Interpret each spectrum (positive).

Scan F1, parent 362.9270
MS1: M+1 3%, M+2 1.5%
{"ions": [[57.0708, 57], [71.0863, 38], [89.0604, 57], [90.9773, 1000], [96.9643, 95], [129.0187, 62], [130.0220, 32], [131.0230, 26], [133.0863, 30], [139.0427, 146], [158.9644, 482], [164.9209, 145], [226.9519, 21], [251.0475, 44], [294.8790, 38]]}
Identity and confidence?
Reads as salt cluster ion (C5H5O10Na6+). (p = 0.94). RT 9.1 min. CE 27.5.

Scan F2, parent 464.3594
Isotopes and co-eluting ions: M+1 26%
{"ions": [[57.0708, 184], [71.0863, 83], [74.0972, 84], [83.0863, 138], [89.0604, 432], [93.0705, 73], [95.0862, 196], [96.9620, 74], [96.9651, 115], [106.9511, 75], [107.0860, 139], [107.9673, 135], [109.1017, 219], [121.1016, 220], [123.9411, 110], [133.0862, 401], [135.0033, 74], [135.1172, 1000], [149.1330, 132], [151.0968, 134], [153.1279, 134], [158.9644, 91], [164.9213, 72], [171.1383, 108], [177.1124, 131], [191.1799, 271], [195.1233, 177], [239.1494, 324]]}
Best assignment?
Ion formula probably C24H50NO7+. The call may need more than this one scan. (p = 0.81). RT 9.1 min. CE 27.5.
Peak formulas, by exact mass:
- 239.1494 C10H23O6+
- 195.1233 C8H19O5+
- 191.1799 C14H23+
- 171.1383 C10H19O2+
- 153.1279 C10H17O+
- 151.0968 C6H15O4+
- 149.1330 C11H17+
- 135.1172 C10H15+
- 121.1016 C9H13+
- 109.1017 C8H13+
- 107.0860 C8H11+
- 95.0862 C7H11+
- 93.0705 C7H9+
- 83.0863 C6H11+
- 71.0863 C5H11+
- 57.0708 C4H9+
Candidates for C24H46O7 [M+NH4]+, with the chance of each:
- Tetraethylene glycol di(2-ethylhexanoate), CCCCC(CC)C(=O)OCCOCCOCCOCCOC(=O)C(CC)CCCC, p=48%
- 2-[2-[2-(2-octanoyloxyethoxy)ethoxy]ethoxy]ethyl octanoate, CCCCCCCC(=O)OCCOCCOCCOCCOC(=O)CCCCCCC, p=3%
- other, p=49%

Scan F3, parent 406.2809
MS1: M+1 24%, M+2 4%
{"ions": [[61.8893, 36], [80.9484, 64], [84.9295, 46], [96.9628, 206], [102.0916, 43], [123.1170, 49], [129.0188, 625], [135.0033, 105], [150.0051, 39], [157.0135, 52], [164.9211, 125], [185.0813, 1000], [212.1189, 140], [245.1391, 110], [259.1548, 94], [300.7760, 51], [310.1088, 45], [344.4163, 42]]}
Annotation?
Tentatively CCCCCCOC(=O)C(O)(CC(=O)OCCCC)CC(=O)OCCCC or a related isomer (C20H36O7, [M+NH4]+). (p = 0.52). RT 9.1 min. CE 27.5.
Peak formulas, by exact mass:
- 259.1548 C13H23O5+
- 245.1391 C12H21O5+
- 185.0813 C9H13O4+
- 157.0135 C6H5O5+
- 129.0188 C5H5O4+
- 123.1170 C9H15+
Candidates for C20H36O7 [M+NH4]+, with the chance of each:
- CCCCCCOC(=O)C(O)(CC(=O)OCCCC)CC(=O)OCCCC, p=41%
- CCCCCCOC(=O)CC(O)(CC(=O)OCCCC)C(=O)OCCCC (in silico), p=7%
- other, p=52%

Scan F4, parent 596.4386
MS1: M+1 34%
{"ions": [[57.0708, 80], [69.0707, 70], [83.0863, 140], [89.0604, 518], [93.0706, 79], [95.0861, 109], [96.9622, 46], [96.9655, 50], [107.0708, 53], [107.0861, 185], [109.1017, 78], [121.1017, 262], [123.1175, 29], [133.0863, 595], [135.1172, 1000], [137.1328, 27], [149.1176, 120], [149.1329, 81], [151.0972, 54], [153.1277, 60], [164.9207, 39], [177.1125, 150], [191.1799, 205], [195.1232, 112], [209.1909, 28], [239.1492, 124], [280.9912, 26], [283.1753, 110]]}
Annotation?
Ion formula probably C30H62NO10+. (p = 0.52). RT 9.0 min. CE 27.5.
Peak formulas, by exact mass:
- 283.1753 C12H27O7+
- 239.1492 C10H23O6+
- 195.1232 C8H19O5+
- 191.1799 C14H23+
- 177.1125 C8H17O4+
- 153.1277 C10H17O+
- 151.0972 C6H15O4+
- 149.1329 C11H17+
- 149.1176 C7H17O3+
- 135.1172 C10H15+
- 133.0863 C6H13O3+
- 121.1017 C9H13+
- 109.1017 C8H13+
- 107.0861 C8H11+
- 107.0708 C4H11O3+
- 95.0861 C7H11+
- 93.0706 C7H9+
- 89.0604 C4H9O2+
- 83.0863 C6H11+
- 69.0707 C5H9+
- 57.0708 C4H9+

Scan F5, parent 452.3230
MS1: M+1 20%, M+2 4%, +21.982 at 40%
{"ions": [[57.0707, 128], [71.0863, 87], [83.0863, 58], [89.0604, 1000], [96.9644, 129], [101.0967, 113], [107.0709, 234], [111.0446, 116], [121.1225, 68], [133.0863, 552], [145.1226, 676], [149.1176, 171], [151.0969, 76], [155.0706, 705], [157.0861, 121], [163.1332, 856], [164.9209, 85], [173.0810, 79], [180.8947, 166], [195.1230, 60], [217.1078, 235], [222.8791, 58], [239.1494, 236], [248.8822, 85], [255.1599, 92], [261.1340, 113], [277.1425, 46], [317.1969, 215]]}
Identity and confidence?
[M+NH4]+ of C22H42O8, probably Bis[2-(2-butoxyethoxy)ethyl] hexandioate, CCCCOCCOCCOC(=O)CCCCC(=O)OCCOCCOCCCC. (p = 0.72). RT 9.0 min. CE 27.5.
Peak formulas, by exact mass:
- 239.1494 C10H23O6+
- 217.1078 C10H17O5+
- 195.1230 C8H19O5+
- 173.0810 C8H13O4+
- 163.1332 C8H19O3+
- 157.0861 C8H13O3+
- 155.0706 C8H11O3+
- 151.0969 C6H15O4+
- 149.1176 C7H17O3+
- 145.1226 C8H17O2+
- 133.0863 C6H13O3+
- 111.0446 C6H7O2+
- 107.0709 C4H11O3+
- 101.0967 C6H13O+
- 89.0604 C4H9O2+
- 83.0863 C6H11+
- 71.0863 C5H11+
- 57.0707 C4H9+
Candidates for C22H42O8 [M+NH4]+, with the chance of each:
- Bis[2-(2-butoxyethoxy)ethyl] hexandioate, CCCCOCCOCCOC(=O)CCCCC(=O)OCCOCCOCCCC, p=72%
- other, p=28%

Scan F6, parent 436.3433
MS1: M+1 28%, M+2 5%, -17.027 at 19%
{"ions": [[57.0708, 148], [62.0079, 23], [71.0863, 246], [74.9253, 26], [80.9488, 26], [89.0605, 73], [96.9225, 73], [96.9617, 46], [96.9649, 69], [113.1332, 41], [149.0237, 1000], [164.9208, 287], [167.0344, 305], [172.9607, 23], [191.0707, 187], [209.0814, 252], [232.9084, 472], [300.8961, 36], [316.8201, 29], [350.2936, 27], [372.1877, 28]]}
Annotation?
Tentatively Diisononyl phthalate, CC(C)CCCCCCOC(=O)c1ccccc1C(=O)OCCCCCCC(C)C or a related isomer (C26H42O4, [M+NH4]+). (p = 0.68). RT 9.0 min. CE 27.5.
Peak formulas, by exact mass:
- 209.0814 C11H13O4+
- 191.0707 C11H11O3+
- 167.0344 C8H7O4+
- 149.0237 C8H5O3+
- 113.1332 C8H17+
- 71.0863 C5H11+
- 57.0708 C4H9+
Candidates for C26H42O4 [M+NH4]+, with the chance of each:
- Diisononyl phthalate, CC(C)CCCCCCOC(=O)c1ccccc1C(=O)OCCCCCCC(C)C, p=27%
- 3-O-pentadecyl 1-O-propyl benzene-1,3-dicarboxylate, CCCCCCCCCCCCCCCOC(=O)c1cccc(C(=O)OCCC)c1, p=3%
- Dinonyl phthalate, CCCCCCCCCOC(=O)c1ccccc1C(=O)OCCCCCCCCC, p=3%
- Octyl decyl phthalate, CCCCCCCCCCOC(=O)c1ccccc1C(=O)OCCCCCCCC, p=3%
- other, p=64%

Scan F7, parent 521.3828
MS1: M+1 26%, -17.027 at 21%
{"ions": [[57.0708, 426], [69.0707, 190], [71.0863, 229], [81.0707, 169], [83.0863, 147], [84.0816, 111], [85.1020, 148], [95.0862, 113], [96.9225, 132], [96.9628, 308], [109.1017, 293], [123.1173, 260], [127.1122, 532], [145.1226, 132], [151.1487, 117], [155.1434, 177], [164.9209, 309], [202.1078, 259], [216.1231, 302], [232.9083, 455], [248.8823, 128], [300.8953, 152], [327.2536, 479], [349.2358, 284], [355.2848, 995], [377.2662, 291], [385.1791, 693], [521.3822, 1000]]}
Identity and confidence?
Low-mass fragments fit 155.1434 C10H19O+, 151.1487 C11H19+, 145.1226 C8H17O2+, 127.1122 C8H15O+, 123.1173 C9H15+, 109.1017 C8H13+, 95.0862 C7H11+, 83.0863 C6H11+, 81.0707 C6H9+. RT 9.1 min. CE 27.5.

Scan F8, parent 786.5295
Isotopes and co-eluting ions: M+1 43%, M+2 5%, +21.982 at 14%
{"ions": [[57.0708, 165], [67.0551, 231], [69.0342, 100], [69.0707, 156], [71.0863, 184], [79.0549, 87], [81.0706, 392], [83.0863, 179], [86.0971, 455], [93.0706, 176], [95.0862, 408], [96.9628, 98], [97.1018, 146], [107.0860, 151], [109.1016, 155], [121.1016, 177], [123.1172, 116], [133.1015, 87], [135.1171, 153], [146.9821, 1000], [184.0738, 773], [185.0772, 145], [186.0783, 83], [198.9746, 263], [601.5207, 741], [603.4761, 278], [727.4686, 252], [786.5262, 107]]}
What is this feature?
Ion formula probably C42H77NO10P+. (p = 0.74). RT 9.1 min. CE 27.5.
Peak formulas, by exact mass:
- 786.5262 precursor
- 603.4761 C34H68O6P+
- 601.5207 C39H69O4+
- 184.0738 C5H15NO4P+
- 135.1171 C10H15+
- 133.1015 C10H13+
- 123.1172 C9H15+
- 121.1016 C9H13+
- 109.1016 C8H13+
- 107.0860 C8H11+
- 97.1018 C7H13+
- 95.0862 C7H11+
- 93.0706 C7H9+
- 86.0971 C5H12N+
- 83.0863 C6H11+
- 81.0706 C6H9+
- 79.0549 C6H7+
- 71.0863 C5H11+
- 69.0707 C5H9+
- 69.0342 C4H5O+
- 67.0551 C5H7+
- 57.0708 C4H9+

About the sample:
Species: Homo sapiens
Mass spectrometer: Thermo Q Exactive Orbitrap
Study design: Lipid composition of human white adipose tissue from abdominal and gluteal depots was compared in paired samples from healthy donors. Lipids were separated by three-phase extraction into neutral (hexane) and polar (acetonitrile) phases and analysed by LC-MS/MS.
Sample metadata: clinical group: healthy; extract: acetonitrile phase (polar lipids); material: adipose tissue; chromatography: Reversed phase; Thermo Accucore C18 (150 x 2.1mm,2.6um); sample source: Gluteal WAT
Title: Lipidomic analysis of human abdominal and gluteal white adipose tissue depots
